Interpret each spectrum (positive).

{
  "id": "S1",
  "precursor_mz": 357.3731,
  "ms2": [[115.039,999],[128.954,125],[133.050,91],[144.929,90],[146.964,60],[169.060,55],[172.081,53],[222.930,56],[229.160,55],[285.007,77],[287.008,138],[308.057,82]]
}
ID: Low-mass fragments fit 115.039 C5H7O3+. RT 29.6 min.

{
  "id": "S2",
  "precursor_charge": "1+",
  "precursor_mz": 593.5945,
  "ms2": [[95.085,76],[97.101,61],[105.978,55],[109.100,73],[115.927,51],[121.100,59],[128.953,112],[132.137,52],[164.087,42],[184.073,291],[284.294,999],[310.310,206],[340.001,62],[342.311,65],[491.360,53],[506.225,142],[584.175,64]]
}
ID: Tentative composition C38H77N2O2+. A better scan would help confirm this. Estimated probability 0.72. RT 29.7 min.
Possible structures for C38H76N2O2 [M+H]+ (probability): CCCCCCCCCCCCCCCCCC(=O)NCCNC(=O)CCCCCCCCCCCCCCCCC 27%; CC(C)CCCCCCCCCCCCCCC(=O)NCCNC(=O)CCCCCCCCCCCCCCC(C)C 7%; not listed 66%

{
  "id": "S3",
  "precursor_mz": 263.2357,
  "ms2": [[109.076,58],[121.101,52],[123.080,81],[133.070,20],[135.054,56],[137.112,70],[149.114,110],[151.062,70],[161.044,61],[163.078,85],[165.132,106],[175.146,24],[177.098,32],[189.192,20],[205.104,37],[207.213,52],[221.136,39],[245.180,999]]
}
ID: Composition C18H31O+; not identified further. A better scan would help confirm this. Some main peaks are unassigned, so the spectrum may be mixed. RT 29.8 min.

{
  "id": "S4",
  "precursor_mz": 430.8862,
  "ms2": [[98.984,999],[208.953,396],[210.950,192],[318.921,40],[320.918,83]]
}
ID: Reads as inorganic or metal-containing ion. Estimated probability 0.80. RT 29.8 min.

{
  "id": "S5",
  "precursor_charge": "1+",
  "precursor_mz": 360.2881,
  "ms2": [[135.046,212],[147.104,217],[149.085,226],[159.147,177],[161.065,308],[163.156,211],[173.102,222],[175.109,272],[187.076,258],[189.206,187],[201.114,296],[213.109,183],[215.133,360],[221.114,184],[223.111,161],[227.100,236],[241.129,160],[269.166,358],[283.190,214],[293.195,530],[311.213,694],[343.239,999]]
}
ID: Composition C23H38NO2+; not identified further. A better scan would help confirm this. Some main peaks are unassigned, so the spectrum may be mixed. RT 29.9 min.

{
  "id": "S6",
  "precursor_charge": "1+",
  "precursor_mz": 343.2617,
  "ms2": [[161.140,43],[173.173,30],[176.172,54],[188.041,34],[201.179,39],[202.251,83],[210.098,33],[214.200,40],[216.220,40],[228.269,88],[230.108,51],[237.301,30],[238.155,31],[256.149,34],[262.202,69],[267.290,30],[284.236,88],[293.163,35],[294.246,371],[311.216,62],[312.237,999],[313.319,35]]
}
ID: Composition C23H35O2+; not identified further. A better scan would help confirm this. Some main peaks are unassigned, so the spectrum may be mixed. RT 29.9 min.

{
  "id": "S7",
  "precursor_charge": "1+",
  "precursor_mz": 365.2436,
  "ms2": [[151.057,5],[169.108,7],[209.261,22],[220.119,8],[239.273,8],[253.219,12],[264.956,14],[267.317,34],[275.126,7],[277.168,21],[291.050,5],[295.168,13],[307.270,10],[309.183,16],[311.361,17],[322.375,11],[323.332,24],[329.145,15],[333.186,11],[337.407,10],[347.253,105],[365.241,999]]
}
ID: Mass differences fit C4H8 to 309.183. RT 30.0 min.

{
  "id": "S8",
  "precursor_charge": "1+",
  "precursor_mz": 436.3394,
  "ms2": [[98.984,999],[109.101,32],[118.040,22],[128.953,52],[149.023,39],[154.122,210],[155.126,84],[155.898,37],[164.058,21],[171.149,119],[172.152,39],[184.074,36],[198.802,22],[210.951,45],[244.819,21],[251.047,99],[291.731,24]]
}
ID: Tentative composition C26H46NO4+. A better scan would help confirm this. Some main peaks are unassigned, so the spectrum may be mixed. RT 30.3 min.

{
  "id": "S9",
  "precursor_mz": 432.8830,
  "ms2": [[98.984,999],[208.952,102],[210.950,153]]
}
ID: Reads as inorganic or metal-containing ion. Estimated probability 0.80. RT 30.4 min.

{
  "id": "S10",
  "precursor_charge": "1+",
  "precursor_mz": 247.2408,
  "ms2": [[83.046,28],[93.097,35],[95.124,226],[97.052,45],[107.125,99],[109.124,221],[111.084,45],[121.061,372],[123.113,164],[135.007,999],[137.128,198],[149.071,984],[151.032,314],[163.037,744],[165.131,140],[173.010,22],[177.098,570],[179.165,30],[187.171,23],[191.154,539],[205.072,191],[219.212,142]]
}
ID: Composition C18H31+; not identified further. A better scan would help confirm this. Some main peaks are unassigned, so the spectrum may be mixed. RT 30.5 min.

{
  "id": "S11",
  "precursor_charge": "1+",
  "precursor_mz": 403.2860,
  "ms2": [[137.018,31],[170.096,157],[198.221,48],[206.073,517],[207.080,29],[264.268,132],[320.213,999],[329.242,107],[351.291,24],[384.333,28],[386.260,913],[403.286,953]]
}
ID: Mass differences fit NH3 to 386.260. Low-mass fragments fit 170.096 C12H12N+. Formula candidates: C25H40ClN2+, score 0.33. RT 30.6 min.

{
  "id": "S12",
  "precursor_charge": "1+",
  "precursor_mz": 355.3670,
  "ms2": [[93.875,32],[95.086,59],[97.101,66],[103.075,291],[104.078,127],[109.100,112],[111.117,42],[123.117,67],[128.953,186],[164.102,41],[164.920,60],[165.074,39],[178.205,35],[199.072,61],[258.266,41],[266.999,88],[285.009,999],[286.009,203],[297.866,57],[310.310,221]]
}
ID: Reads as siloxane background ion. Estimated probability 0.95. RT 30.7 min.

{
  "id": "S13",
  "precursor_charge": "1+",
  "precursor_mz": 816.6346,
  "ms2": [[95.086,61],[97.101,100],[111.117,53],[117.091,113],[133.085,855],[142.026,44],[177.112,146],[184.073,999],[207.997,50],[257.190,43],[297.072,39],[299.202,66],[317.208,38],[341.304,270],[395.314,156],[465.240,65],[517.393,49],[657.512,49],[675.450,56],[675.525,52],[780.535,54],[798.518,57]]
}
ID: Low-mass fragments fit 117.091 C6H13O2+, 111.117 C8H15+, 97.101 C7H13+, 95.086 C7H11+. RT 30.7 min.

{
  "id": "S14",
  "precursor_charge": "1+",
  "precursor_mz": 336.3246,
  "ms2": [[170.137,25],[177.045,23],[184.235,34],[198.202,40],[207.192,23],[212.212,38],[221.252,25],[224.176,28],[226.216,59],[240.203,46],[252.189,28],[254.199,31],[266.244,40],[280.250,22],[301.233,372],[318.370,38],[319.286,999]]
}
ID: Tentative composition C22H42NO+. RT 31.2 min.

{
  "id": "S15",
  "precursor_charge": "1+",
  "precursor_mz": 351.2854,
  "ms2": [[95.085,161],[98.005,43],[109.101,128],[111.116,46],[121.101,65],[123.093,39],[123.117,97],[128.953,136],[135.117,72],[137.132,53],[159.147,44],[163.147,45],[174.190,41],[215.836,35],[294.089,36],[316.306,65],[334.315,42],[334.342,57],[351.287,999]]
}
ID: Tentative composition C20H40NaO3+. Estimated probability 0.54. RT 31.4 min.
Possible structures for C20H40O3 [M+Na]+ (probability): Glycol stearate, CCCCCCCCCCCCCCCCCC(=O)OCCO 35%; not listed 65%

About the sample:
Species: Mus musculus
Mass spectrometer: LTQ Orbitrap Velos
This injection: treatment: West Nile virus E218A mutant; strain: C57BL/6J; method: LC-MS/MS lipidomics, positive mode, C18 150 mm; material: brain cortex; extract: MPLEx chloroform/methanol, lipid phase; time: 2 days
Study: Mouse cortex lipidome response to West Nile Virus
Tags: omics, lipidomics, WNV
Repository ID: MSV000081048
